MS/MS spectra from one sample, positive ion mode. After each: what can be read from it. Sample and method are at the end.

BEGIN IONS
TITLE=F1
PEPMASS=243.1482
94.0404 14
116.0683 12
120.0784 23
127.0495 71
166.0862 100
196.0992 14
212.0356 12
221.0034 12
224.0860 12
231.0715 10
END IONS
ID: Unknown. tR 0.7 min.

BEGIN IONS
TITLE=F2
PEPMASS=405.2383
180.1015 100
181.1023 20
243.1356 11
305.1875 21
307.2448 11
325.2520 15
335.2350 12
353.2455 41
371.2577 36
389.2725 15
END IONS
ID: No confident match or formula. tR 3.9 min.

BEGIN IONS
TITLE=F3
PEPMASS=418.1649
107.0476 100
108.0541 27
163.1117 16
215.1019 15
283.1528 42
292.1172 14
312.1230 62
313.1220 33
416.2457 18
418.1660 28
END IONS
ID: Low-mass fragments fit 163.1117 C11H15O+. tR 4.1 min.

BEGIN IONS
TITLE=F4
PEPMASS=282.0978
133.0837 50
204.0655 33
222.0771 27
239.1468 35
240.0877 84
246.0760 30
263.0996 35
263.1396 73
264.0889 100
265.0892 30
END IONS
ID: Tentative composition C14H12N5O2+. tR 2.3 min.

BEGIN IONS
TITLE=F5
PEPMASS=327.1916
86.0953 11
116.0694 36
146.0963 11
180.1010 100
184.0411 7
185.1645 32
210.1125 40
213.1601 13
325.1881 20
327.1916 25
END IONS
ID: Low-mass fragments fit 146.0963 C10H12N+, 116.0694 C5H10NO2+, 86.0953 C5H12N+. Tentative formulas, best first: C16H27N2O5+, score 0.34. tR 2.3 min.

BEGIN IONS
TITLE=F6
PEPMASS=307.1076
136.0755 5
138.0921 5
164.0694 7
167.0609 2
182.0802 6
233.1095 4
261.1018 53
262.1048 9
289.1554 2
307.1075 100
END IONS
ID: Likely formula C18H14N2O3 ([M+H]+, ion C18H15N2O3+). tR 3.0 min.
Candidates for C18H14N2O3 [M+H]+, with the chance of each: O=c1c2c(cc3n1Cc1cc4ccccc4nc1-3)CC(O)OC2 0.06; CC(C(=O)O)c1c2ccccc2n2c1[nH]c(=O)c1ccccc12 (in silico) 0.04; none of these 0.90
Assigned peaks: m/z 307.1075 precursor; m/z 261.1018 C17H13N2O+ (CH2O2 lost); m/z 164.0694 C9H10NO2+ (C9H5NO lost); m/z 136.0755 C8H10NO+ (C10H5NO2 lost)

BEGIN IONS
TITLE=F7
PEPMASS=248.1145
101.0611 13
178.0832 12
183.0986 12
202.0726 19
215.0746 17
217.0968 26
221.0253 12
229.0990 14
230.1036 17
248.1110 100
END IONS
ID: Precursor loses H2O to 230.1036, C2H6O to 202.0726. tR 1.7 min.

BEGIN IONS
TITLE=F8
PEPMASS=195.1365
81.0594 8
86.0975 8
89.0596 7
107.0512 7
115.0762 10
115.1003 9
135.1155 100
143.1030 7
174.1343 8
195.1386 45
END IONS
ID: Tentative composition C12H19O2+. Another ion of the same compound would help confirm this. tR 2.7 min.
Assigned peaks: m/z 195.1386 precursor; m/z 135.1155 C10H15+ (C2H4O2 lost)

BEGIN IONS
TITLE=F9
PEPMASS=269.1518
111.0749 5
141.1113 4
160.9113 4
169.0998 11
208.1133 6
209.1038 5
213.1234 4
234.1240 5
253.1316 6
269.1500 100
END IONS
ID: Low-mass fragments fit 169.0998 C13H13+. tR 1.0 min.

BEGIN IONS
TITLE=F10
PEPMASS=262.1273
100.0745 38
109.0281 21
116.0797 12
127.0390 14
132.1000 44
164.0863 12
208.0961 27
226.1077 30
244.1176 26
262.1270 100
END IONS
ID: Tentative composition C11H20NO6+. A better scan would help confirm this. tR 1.7 min.

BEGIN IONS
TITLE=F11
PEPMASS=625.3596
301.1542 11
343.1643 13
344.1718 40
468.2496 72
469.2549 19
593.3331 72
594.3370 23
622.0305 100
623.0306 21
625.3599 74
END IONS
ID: Likely formula C34H48N4O7 ([M+H]+, ion C34H49N4O7+). Class: Tetrapyrroles and derivatives. tR 3.7 min.
Assigned peaks: m/z 625.3599 precursor; m/z 593.3331 C33H45N4O6+ (CH4O lost); m/z 344.1718 C19H24N2O4+•; m/z 343.1643 C19H23N2O4+; m/z 301.1542 C17H21N2O3+

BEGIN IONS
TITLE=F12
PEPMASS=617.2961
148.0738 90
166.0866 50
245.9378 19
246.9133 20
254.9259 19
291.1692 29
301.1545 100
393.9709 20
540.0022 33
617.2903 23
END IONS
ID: Tentative composition C34H41N4O7+. tR 4.6 min.

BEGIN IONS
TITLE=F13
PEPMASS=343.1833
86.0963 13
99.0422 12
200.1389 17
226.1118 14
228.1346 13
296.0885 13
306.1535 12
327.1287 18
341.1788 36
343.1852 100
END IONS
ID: Low-mass fragments fit 86.0963 C5H12N+. Possible markers: 86.0963 (leucine or isoleucine immonium). tR 2.2 min.

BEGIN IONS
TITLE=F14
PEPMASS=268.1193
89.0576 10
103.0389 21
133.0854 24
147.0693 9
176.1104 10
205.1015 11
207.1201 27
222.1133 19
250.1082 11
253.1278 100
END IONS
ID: Precursor loses H2O to 250.1082, CH2O2 to 222.1133. Low-mass fragments fit 103.0389 C4H7O3+. tR 1.8 min.

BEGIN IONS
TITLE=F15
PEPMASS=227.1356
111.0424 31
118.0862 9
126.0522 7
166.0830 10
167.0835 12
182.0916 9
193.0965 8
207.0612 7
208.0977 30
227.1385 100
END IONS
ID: Low-mass fragments fit 118.0862 C5H12NO2+. tR 0.5 min.

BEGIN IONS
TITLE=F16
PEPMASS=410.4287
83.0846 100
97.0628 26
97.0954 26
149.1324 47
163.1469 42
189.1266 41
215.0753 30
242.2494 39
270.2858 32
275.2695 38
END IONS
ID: Low-mass fragments fit 163.1469 C12H19+, 149.1324 C11H17+, 83.0846 C6H11+. tR 9.7 min.

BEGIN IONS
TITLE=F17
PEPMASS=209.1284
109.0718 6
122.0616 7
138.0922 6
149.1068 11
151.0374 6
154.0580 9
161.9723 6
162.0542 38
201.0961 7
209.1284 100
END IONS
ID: Tentative composition C11H17N2O2+. A better scan would help confirm this. tR 2.0 min.

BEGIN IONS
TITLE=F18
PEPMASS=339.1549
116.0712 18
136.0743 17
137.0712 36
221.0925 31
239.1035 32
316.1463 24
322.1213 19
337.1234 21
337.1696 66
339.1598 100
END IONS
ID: Precursor loses C8H13NO5 to 136.0743. tR 2.1 min.

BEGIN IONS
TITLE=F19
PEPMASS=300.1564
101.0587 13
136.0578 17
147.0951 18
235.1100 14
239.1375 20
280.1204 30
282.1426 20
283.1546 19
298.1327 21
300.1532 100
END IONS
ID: Unknown. tR 0.9 min.

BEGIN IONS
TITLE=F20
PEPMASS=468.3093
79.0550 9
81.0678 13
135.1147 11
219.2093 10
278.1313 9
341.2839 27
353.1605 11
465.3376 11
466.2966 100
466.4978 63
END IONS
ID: Unknown. tR 8.5 min.

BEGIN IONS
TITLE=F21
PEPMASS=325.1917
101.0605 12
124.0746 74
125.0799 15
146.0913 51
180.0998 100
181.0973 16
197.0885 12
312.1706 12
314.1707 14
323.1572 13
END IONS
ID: Tentative composition C20H25N2O2+. Much of the strong signal is not assigned to this ion. tR 2.6 min.

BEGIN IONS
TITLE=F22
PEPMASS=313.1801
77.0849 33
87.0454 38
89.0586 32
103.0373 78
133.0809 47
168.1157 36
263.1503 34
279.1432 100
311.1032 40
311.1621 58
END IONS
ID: Low-mass fragments fit 89.0586 C4H9O2+. Possible markers: 89.0586 (polyethylene glycol unit). tR 2.1 min.

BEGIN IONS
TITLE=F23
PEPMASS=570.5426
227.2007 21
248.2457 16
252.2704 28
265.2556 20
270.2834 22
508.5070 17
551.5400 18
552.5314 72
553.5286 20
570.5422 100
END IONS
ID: Tentative composition C35H72NO4+. A better scan would help confirm this. tR 10.1 min.

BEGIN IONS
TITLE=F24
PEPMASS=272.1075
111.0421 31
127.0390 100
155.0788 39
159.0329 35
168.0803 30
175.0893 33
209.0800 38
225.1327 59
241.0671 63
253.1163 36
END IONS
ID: Low-mass fragments fit 127.0390 C6H7O3+. tR 0.6 min.

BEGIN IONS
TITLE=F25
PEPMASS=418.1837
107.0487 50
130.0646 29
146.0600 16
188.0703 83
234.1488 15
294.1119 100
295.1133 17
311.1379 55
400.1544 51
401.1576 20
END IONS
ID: Low-mass fragments fit 130.0646 C9H8N+. Possible markers: 130.0646 (indole methylene). tR 3.4 min.

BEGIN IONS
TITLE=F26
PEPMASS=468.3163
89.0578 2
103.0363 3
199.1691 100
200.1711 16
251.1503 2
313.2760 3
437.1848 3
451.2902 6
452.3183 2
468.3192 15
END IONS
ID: [M+NH4]+ of C22H42O9; best candidate, uncertain: CCCCCCCCCC(=O)OCCOCCOCCOCCOCCOCC(=O)O. Another ion of the same compound would help confirm this. tR 5.6 min.
Assigned peaks: m/z 468.3192 precursor; m/z 451.2902 C22H43O9+ (NH3 lost); m/z 199.1691 C12H23O2+

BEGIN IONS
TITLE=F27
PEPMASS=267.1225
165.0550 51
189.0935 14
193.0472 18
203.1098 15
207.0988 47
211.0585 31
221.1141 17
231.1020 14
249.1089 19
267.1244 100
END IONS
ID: Precursor loses C4H8 to 211.0585. tR 3.4 min.

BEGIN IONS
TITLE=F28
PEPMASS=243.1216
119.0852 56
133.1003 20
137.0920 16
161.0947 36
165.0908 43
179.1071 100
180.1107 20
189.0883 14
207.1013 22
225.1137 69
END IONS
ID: Tentative composition C12H19O5+. Another ion of the same compound would help confirm this. tR 2.7 min.

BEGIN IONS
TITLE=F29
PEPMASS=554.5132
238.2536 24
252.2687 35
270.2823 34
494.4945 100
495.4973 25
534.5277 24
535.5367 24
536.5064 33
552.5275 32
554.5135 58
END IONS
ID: Tentative composition C34H68NO4+. tR 9.9 min.

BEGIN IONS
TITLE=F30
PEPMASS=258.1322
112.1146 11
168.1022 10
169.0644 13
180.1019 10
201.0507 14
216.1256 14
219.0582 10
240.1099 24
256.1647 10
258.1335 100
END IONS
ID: Low-mass fragments fit 168.1022 C9H14NO2+. tR 2.2 min.

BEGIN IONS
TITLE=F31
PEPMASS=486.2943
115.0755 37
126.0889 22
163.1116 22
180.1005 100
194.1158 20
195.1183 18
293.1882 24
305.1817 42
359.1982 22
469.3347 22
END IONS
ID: Low-mass fragments fit 163.1116 C11H15O+, 115.0755 C6H11O2+. tR 4.4 min.

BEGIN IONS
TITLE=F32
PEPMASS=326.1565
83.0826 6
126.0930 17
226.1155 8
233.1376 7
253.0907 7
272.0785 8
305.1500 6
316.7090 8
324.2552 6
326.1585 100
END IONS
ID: Not annotated. tR 3.7 min.

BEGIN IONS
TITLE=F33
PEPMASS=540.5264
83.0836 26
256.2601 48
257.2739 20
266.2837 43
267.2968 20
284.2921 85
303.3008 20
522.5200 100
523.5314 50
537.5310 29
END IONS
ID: Tentative composition C34H68NO3+. The selected precursor is its M+2 isotope peak. tR 10.2 min.

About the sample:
Source: Homo sapiens
Instrument: maXis
Preparation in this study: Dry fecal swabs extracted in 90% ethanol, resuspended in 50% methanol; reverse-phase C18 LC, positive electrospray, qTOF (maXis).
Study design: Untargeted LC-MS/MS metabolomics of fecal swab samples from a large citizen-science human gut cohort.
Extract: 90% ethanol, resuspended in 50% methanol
Material: feces
Clinical group: healthy
Data set: AmericanGut3K dataset
Keywords: Fecal
